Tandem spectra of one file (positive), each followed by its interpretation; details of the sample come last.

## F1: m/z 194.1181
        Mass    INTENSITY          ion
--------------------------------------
     58.0657          207     C3H8N+
    107.0492           32 C7H7O+ (loss of C4H9NO)
    135.0443          630 C8H7O2+ (loss of C3H9N)
    170.9143           49
    188.9250          162
    194.1180          999 C11H16NO2+ precursor
Call: Tentatively (4-carboxyphenyl)methyl-trimethylazanium, C[N+](C)(C)Cc1ccc(C(=O)O)cc1 or a related isomer (C11H16NO2, [M]+). Class: Benzene and substituted derivatives. RT 0.0 min.
Ranked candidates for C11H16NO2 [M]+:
  (4-carboxyphenyl)methyl-trimethylazanium, C[N+](C)(C)Cc1ccc(C(=O)O)cc1: 0.39
  (3-carboxyphenyl)methyl-trimethylazanium, C[N+](C)(C)Cc1cccc(C(=O)O)c1: 0.03
  not listed: 0.58

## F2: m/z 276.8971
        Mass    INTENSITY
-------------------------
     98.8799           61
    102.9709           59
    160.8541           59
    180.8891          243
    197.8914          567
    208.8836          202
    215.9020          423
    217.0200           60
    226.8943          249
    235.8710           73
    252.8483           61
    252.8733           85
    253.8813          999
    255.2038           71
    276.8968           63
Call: Likely inorganic or metal-containing ion. RT 0.0 min.

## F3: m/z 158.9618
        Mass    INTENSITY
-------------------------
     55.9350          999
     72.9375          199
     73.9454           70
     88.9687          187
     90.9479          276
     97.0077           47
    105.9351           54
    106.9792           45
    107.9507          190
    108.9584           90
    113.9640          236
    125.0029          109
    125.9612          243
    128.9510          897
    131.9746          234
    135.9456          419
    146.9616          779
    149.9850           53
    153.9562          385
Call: Likely inorganic or metal-containing ion. RT 0.0 min.

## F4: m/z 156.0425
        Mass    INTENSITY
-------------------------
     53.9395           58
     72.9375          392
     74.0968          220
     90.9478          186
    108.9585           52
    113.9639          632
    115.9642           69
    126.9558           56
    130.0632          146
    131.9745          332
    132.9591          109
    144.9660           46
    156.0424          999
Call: Likely inorganic or metal-containing ion. A better scan would help confirm this. RT 0.0 min.

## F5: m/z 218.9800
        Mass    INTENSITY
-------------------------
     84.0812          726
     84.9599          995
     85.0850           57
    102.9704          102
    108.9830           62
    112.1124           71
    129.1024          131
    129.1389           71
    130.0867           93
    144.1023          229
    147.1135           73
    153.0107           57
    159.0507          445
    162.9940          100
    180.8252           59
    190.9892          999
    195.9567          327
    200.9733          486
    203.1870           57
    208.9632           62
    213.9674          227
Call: Likely inorganic or metal-containing ion. A better scan would help confirm this. RT 0.2 min.

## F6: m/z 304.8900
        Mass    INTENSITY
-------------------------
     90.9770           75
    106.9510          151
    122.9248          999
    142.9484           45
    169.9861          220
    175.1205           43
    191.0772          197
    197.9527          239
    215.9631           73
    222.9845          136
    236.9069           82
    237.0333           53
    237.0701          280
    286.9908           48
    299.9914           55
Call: Likely inorganic or metal-containing ion. RT 0.2 min.

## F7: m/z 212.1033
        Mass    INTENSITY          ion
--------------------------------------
     96.0683          139
    109.0763          984    C6H9N2+
    110.0715           72 C5H8N3+ histidine immonium
    126.1029          103 C6H12N3+ (loss of C3H2O3)
    153.0663          179 C7H9N2O2+ (piece *C(Cc1cncn1C)C(=O)O)
    166.0979           54 C8H12N3O+ (loss of CH2O2)
    168.1137          173 C8H14N3O+ (loss of CO2)
    170.0930          180 C7H12N3O2+ (loss of C2H2O)
    194.0929           85 C9H12N3O2+ (loss of H2O)
    212.1035          999 C9H14N3O3+ precursor
Call: [M+H]+ of C9H13N3O3, probably N-Acetyl-3-methylhistidine, CC(=O)NC(Cc1cncn1C)C(=O)O. Class: Carboxylic acids and derivatives. RT 0.2 min.
Ranked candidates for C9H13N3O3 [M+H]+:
  N-Acetyl-3-methylhistidine, CC(=O)NC(Cc1cncn1C)C(=O)O: 0.71
  N-Acetyl-1-methyl-histidine, CC(=O)NC(Cc1cn(C)cn1)C(=O)O: 0.07
  not listed: 0.22

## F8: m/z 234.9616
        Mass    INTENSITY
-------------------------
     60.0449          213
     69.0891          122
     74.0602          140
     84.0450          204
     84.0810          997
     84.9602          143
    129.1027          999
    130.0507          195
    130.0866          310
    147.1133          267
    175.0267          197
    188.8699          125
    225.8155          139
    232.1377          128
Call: Likely inorganic or metal-containing ion. A better scan would help confirm this. RT 0.2 min.

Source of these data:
Sample origin: Mus musculus
MS platform: Q Exactive
Preparation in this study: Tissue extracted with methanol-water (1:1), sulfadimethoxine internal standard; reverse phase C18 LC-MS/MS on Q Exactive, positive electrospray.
Extract: methanol-water (1:1)
Method: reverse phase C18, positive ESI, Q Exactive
Material: esophagus
Project: ABX 3D Mouse Plates 1-16
Repository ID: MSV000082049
